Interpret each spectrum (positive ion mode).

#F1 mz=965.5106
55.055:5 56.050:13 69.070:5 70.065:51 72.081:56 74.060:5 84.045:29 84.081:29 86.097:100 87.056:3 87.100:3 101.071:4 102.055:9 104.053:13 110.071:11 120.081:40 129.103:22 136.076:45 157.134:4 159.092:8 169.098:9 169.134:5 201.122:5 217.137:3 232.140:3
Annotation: Fragments with one fitting formula: 169.098 C8H13N2O2+, 159.092 C10H11N2+, 136.076 C8H10NO+, 129.103 C6H13N2O+, 120.081 C8H10N+, 110.071 C5H8N3+, 102.055 C4H8NO2+, 86.097 C5H12N+, 84.081 C5H10N+, 84.045 C4H6NO+, 72.081 C4H10N+, 70.065 C4H8N+, 56.050 C3H6N+, 55.055 C4H7+. Often a marker: 136.076 (tyrosine immonium), 120.081 (phenylalanine immonium), 86.097 (leucine or isoleucine immonium); isomers are possible. No confident formula. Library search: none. tR 5.3 min.

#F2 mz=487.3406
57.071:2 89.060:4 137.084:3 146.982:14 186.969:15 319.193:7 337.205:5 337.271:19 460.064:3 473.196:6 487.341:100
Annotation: Fragments with one fitting formula: 89.060 C4H9O2+, 57.071 C4H9+. Often a marker: 89.060 (polyethylene glycol unit); isomers are possible. No confident formula. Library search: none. tR 6.8 min.

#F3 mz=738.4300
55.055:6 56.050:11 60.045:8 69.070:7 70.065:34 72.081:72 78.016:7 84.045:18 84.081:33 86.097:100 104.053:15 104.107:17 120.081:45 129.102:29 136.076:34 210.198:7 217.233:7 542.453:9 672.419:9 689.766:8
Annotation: Fragments with one fitting formula: 136.076 C8H10NO+, 129.102 C6H13N2O+, 120.081 C8H10N+, 104.107 C5H14NO+, 86.097 C5H12N+, 84.081 C5H10N+, 84.045 C4H6NO+, 72.081 C4H10N+, 70.065 C4H8N+, 69.070 C5H9+, 60.045 C2H6NO+, 56.050 C3H6N+, 55.055 C4H7+. Often a marker: 136.076 (tyrosine immonium), 120.081 (phenylalanine immonium), 104.107 (choline); isomers are possible. No confident formula. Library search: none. tR 5.9 min.

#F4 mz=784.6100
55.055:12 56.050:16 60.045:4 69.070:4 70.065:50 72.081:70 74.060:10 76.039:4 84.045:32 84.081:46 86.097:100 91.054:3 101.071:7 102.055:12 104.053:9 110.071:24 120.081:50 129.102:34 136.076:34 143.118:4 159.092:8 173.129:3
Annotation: Fragments with one fitting formula: 159.092 C10H11N2+, 136.076 C8H10NO+, 129.102 C6H13N2O+, 120.081 C8H10N+, 110.071 C5H8N3+, 102.055 C4H8NO2+, 101.071 C4H9N2O+, 86.097 C5H12N+, 84.081 C5H10N+, 84.045 C4H6NO+, 74.060 C3H8NO+, 72.081 C4H10N+, 70.065 C4H8N+, 56.050 C3H6N+, 55.055 C4H7+. Often a marker: 136.076 (tyrosine immonium), 120.081 (phenylalanine immonium), 110.071 (histidine immonium); isomers are possible. No confident formula. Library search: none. tR 5.0 min.

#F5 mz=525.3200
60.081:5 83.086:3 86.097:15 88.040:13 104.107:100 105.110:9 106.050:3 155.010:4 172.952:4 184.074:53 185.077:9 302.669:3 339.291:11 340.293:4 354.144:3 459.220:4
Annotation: Fragments with one fitting formula: 104.107 C5H14NO+, 88.040 C3H6NO2+, 86.097 C5H12N+. Often a marker: 104.107 (choline); isomers are possible. No confident formula. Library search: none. tR 6.6 min.

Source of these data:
Species: Mus musculus
MS platform: Q Exactive
This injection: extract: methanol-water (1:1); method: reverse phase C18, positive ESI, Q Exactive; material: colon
Dataset: ABX 3D Mouse Plates 1-16
